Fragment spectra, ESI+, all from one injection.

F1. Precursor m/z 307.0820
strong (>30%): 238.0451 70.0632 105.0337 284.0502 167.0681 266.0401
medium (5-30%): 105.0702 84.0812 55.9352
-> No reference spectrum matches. Formula: undetermined. Low-mass fragments fit 105.0702 C8H9+, 84.0812 C5H10N+. Possible markers: 84.0812 (lysine or pipecolate immonium). Eluted at 3.5 min.

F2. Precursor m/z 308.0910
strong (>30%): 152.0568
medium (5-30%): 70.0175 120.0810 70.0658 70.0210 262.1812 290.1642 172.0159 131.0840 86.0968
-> Ion formula probably C17H11N5Na+. A better scan would help confirm this. Much of the strong signal is not assigned to this ion. Eluted at 3.5 min.

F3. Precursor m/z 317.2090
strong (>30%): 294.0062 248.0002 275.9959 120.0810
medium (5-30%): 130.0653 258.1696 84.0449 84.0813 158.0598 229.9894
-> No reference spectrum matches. Formula: undetermined. Low-mass fragments fit 84.0813 C5H10N+, 84.0449 C4H6NO+. Possible markers: 84.0813 (lysine or pipecolate immonium), 84.0449 (glutamate or glutamine fragment). Eluted at 3.5 min.

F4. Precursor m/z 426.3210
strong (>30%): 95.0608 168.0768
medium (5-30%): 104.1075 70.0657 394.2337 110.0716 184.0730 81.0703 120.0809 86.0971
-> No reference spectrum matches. Formula: undetermined. Low-mass fragments fit 120.0809 C8H10N+, 104.1075 C5H14NO+, 95.0608 C5H7N2+, 86.0971 C5H12N+, 81.0703 C6H9+, 70.0657 C4H8N+. Eluted at 3.5 min.

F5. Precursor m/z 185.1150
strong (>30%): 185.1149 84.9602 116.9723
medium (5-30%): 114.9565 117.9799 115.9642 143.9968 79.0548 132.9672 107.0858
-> Likely inorganic or metal-containing ion. A better scan would help confirm this. Confidence 0.78. Eluted at 3.5 min.

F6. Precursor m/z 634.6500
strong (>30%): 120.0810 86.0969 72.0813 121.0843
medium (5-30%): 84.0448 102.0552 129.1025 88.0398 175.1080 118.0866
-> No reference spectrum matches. Candidate ion formulas, none certain: C42H84NO2+ 0.58. If C42H84NO2+: main product ions: 120.0810 C8H10N+, 118.0866 C5H12NO2+, 102.0552 C4H8NO2+, 88.0398 C3H6NO2+, 86.0969 C5H12N+, 84.0448 C4H6NO+, 72.0813 C4H10N+. Eluted at 3.5 min.

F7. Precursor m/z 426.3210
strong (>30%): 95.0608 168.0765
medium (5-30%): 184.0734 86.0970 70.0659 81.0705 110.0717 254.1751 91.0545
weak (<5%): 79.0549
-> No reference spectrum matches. Formula: undetermined. Low-mass fragments fit 95.0608 C5H7N2+, 91.0545 C7H7+, 86.0970 C5H12N+, 81.0705 C6H9+, 70.0659 C4H8N+. Eluted at 3.6 min.

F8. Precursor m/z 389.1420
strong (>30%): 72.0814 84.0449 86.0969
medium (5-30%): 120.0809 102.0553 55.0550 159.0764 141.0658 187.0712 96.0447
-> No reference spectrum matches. Formula: undetermined. Low-mass fragments fit 120.0809 C8H10N+, 102.0553 C4H8NO2+, 86.0969 C5H12N+, 84.0449 C4H6NO+, 72.0814 C4H10N+, 55.0550 C4H7+. Possible markers: 120.0809 (phenylalanine immonium), 86.0969 (leucine or isoleucine immonium), 84.0449 (glutamate or glutamine fragment). Eluted at 3.6 min.

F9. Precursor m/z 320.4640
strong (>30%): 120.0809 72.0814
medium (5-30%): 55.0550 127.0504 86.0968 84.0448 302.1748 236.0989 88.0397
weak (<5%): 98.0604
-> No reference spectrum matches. Formula: undetermined. Low-mass fragments fit 120.0809 C8H10N+, 88.0397 C3H6NO2+, 86.0968 C5H12N+, 84.0448 C4H6NO+, 72.0814 C4H10N+, 55.0550 C4H7+. Possible markers: 120.0809 (phenylalanine immonium). Eluted at 3.6 min.

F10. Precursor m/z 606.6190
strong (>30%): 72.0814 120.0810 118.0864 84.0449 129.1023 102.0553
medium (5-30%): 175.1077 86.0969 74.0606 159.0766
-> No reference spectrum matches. Candidate ion formulas, none certain: C40H80NO2+ 0.52. If C40H80NO2+: peaks explained: 120.0810 C8H10N+, 118.0864 C5H12NO2+, 102.0553 C4H8NO2+, 86.0969 C5H12N+, 84.0449 C4H6NO+, 74.0606 C3H8NO+, 72.0814 C4H10N+. Eluted at 3.6 min.

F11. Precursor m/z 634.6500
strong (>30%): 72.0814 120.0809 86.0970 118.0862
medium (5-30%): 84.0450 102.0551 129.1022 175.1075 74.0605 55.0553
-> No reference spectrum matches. Candidate ion formulas, none certain: C42H84NO2+ 0.77. If C42H84NO2+: fragments: 120.0809 C8H10N+, 118.0862 C5H12NO2+, 102.0551 C4H8NO2+, 86.0970 C5H12N+, 84.0450 C4H6NO+, 74.0605 C3H8NO+, 72.0814 C4H10N+, 55.0553 C4H7+. Eluted at 3.6 min.

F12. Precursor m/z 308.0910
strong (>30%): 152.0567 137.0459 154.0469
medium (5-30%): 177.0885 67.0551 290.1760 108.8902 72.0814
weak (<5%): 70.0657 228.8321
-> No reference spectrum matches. Candidate ion formulas, none certain: C10H18N3O6S+ 0.23. Low-mass fragments fit 72.0814 C4H10N+, 67.0551 C5H7+. Eluted at 3.6 min.

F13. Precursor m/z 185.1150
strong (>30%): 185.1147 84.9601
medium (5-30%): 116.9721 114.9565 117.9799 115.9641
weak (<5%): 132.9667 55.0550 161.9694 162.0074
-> Likely inorganic or metal-containing ion. A better scan would help confirm this. Confidence 0.78. Eluted at 3.6 min.

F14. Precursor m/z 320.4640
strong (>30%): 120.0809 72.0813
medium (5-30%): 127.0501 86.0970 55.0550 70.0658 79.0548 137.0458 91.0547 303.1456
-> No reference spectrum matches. Formula: undetermined. Low-mass fragments fit 120.0809 C8H10N+, 91.0547 C7H7+, 86.0970 C5H12N+, 79.0548 C6H7+, 72.0813 C4H10N+, 70.0658 C4H8N+, 55.0550 C4H7+. Possible markers: 120.0809 (phenylalanine immonium). Eluted at 3.6 min.

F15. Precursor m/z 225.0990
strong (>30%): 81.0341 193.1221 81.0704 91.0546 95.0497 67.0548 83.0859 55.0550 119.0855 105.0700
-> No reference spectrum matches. Formula: undetermined. Low-mass fragments fit 105.0700 C8H9+, 91.0546 C7H7+, 83.0859 C6H11+, 81.0704 C6H9+, 67.0548 C5H7+, 55.0550 C4H7+. Possible markers: 91.0546 (benzyl or tropylium). Eluted at 3.6 min.

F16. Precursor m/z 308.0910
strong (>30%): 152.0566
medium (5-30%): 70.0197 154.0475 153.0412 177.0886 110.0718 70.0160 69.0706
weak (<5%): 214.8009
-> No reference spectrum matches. Candidate ion formulas, none certain: C10H18N3O6S+ 0.12. Low-mass fragments fit 69.0706 C5H9+. Eluted at 3.6 min.

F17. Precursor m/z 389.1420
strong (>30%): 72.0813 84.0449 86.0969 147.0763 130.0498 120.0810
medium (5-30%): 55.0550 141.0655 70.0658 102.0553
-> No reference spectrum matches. Formula: undetermined. Low-mass fragments fit 120.0810 C8H10N+, 102.0553 C4H8NO2+, 86.0969 C5H12N+, 84.0449 C4H6NO+, 72.0813 C4H10N+, 70.0658 C4H8N+, 55.0550 C4H7+. Possible markers: 120.0810 (phenylalanine immonium), 86.0969 (leucine or isoleucine immonium), 84.0449 (glutamate or glutamine fragment). Eluted at 3.6 min.

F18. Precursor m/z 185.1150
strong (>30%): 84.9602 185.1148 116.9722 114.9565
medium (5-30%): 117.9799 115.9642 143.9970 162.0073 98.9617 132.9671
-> Likely inorganic or metal-containing ion. A better scan would help confirm this. Confidence 0.78. Eluted at 3.6 min.

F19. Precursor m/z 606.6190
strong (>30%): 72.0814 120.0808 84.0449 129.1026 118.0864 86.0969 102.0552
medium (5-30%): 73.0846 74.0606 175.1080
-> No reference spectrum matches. Candidate ion formulas, none certain: C40H80NO2+ 0.66. If C40H80NO2+: main product ions: 120.0808 C8H10N+, 118.0864 C5H12NO2+, 102.0552 C4H8NO2+, 86.0969 C5H12N+, 84.0449 C4H6NO+, 74.0606 C3H8NO+, 72.0814 C4H10N+. Eluted at 3.6 min.

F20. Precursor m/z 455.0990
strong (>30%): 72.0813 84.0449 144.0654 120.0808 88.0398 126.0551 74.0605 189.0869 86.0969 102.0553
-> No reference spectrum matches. Formula: undetermined. Low-mass fragments fit 102.0553 C4H8NO2+, 88.0398 C3H6NO2+, 86.0969 C5H12N+, 84.0449 C4H6NO+, 74.0605 C3H8NO+, 72.0813 C4H10N+. Possible markers: 84.0449 (glutamate or glutamine fragment). Eluted at 3.6 min.

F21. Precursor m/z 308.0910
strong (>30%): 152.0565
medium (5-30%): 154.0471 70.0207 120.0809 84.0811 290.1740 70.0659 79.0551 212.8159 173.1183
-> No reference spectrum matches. Candidate ion formulas, none certain: C10H18N3O6S+ 0.13. Low-mass fragments fit 120.0809 C8H10N+, 84.0811 C5H10N+, 79.0551 C6H7+, 70.0659 C4H8N+. Eluted at 3.6 min.

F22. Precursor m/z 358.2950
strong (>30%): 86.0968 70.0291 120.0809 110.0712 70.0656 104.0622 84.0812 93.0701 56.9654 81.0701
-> Ion formula probably C20H40NO4+. A better scan would help confirm this. Confidence 0.79. Eluted at 3.6 min.
Peak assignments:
  120.0809: C8H10N+
  93.0701: C7H9+
  86.0968: C5H12N+
  84.0812: C5H10N+
  81.0701: C6H9+
  70.0656: C4H8N+
  70.0291: C3H4NO+

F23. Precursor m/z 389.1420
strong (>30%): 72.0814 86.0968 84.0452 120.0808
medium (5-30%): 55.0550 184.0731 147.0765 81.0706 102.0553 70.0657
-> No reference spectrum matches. Formula: undetermined. Low-mass fragments fit 102.0553 C4H8NO2+, 86.0968 C5H12N+, 84.0452 C4H6NO+, 81.0706 C6H9+, 72.0814 C4H10N+, 70.0657 C4H8N+, 55.0550 C4H7+. Possible markers: 84.0452 (glutamate or glutamine fragment), 70.0657 (proline immonium). Eluted at 3.6 min.

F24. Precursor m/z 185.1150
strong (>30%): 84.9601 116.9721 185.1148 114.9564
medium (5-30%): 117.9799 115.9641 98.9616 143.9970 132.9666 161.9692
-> Likely inorganic or metal-containing ion. A better scan would help confirm this. Confidence 0.78. Eluted at 3.6 min.

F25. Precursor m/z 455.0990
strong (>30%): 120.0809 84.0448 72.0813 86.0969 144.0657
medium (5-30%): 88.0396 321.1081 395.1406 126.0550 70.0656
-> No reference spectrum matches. Formula: undetermined. Low-mass fragments fit 144.0657 C6H10NO3+, 120.0809 C8H10N+, 88.0396 C3H6NO2+, 86.0969 C5H12N+, 84.0448 C4H6NO+, 72.0813 C4H10N+, 70.0656 C4H8N+. Possible markers: 120.0809 (phenylalanine immonium), 86.0969 (leucine or isoleucine immonium), 84.0448 (glutamate or glutamine fragment). Eluted at 3.6 min.

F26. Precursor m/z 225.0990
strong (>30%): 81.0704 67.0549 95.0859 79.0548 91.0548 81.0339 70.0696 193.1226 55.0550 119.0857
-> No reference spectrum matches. Candidate ion formulas, none certain: C9H13N4O3+ 0.08. Low-mass fragments fit 119.0857 C9H11+, 95.0859 C7H11+, 91.0548 C7H7+, 81.0704 C6H9+, 79.0548 C6H7+, 67.0549 C5H7+, 55.0550 C4H7+. Possible markers: 91.0548 (benzyl or tropylium). Eluted at 3.6 min.

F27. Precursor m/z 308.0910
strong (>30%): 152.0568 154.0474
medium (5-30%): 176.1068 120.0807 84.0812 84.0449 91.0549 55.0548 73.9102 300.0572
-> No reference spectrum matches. Candidate ion formulas, none certain: C10H18N3O6S+ 0.15. Low-mass fragments fit 91.0549 C7H7+, 84.0812 C5H10N+, 84.0449 C4H6NO+, 55.0548 C4H7+. Eluted at 3.6 min.

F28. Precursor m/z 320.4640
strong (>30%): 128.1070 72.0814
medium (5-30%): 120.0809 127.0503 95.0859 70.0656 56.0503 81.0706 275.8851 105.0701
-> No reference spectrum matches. Formula: undetermined. Low-mass fragments fit 120.0809 C8H10N+, 105.0701 C8H9+, 95.0859 C7H11+, 81.0706 C6H9+, 72.0814 C4H10N+, 70.0656 C4H8N+, 56.0503 C3H6N+. Possible markers: 120.0809 (phenylalanine immonium). Eluted at 3.7 min.

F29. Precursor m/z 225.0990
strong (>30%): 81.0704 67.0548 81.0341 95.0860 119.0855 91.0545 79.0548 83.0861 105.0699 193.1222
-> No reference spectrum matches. Candidate ion formulas, none certain: C9H13N4O3+ 0.09. Low-mass fragments fit 95.0860 C7H11+, 91.0545 C7H7+, 83.0861 C6H11+, 81.0704 C6H9+, 79.0548 C6H7+, 67.0548 C5H7+. Possible markers: 91.0545 (benzyl or tropylium). Eluted at 3.7 min.

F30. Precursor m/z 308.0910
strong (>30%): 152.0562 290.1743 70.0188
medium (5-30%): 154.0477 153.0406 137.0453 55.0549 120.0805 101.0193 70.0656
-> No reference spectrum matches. Formula: undetermined. Low-mass fragments fit 70.0656 C4H8N+, 55.0549 C4H7+. Eluted at 3.7 min.

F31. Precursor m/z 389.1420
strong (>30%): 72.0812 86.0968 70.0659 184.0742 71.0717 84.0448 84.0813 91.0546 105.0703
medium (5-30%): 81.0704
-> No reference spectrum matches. Formula: undetermined. Low-mass fragments fit 105.0703 C8H9+, 91.0546 C7H7+, 86.0968 C5H12N+, 84.0813 C5H10N+, 84.0448 C4H6NO+, 81.0704 C6H9+, 72.0812 C4H10N+, 70.0659 C4H8N+. Possible markers: 91.0546 (benzyl or tropylium), 84.0813 (lysine or pipecolate immonium), 84.0448 (glutamate or glutamine fragment). Eluted at 3.7 min.

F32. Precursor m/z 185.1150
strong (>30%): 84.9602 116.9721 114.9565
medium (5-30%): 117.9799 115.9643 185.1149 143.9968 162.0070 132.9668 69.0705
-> Likely inorganic or metal-containing ion. A better scan would help confirm this. Confidence 0.78. Eluted at 3.7 min.

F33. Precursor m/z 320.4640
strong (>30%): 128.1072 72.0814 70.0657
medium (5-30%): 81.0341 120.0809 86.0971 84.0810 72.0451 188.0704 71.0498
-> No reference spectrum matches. Formula: undetermined. Low-mass fragments fit 120.0809 C8H10N+, 86.0971 C5H12N+, 84.0810 C5H10N+, 72.0814 C4H10N+, 72.0451 C3H6NO+, 70.0657 C4H8N+. Possible markers: 120.0809 (phenylalanine immonium), 86.0971 (leucine or isoleucine immonium), 84.0810 (lysine or pipecolate immonium). Eluted at 3.7 min.

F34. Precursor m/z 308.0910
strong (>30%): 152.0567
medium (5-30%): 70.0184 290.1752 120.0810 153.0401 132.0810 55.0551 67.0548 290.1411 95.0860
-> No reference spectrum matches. Candidate ion formulas, none certain: C10H18N3O6S+ 0.13. Low-mass fragments fit 132.0810 C9H10N+, 120.0810 C8H10N+, 95.0860 C7H11+, 67.0548 C5H7+, 55.0551 C4H7+. Eluted at 3.7 min.

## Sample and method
Organism: Papio
Instrument: Q Exactive
Preparation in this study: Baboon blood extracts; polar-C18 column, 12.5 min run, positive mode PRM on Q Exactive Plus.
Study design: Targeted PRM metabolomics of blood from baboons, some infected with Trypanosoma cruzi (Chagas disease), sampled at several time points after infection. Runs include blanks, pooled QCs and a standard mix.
Material: blood
Method: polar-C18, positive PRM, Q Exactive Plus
Project: Massive UTEP BB Pos PRM 04192019
Repository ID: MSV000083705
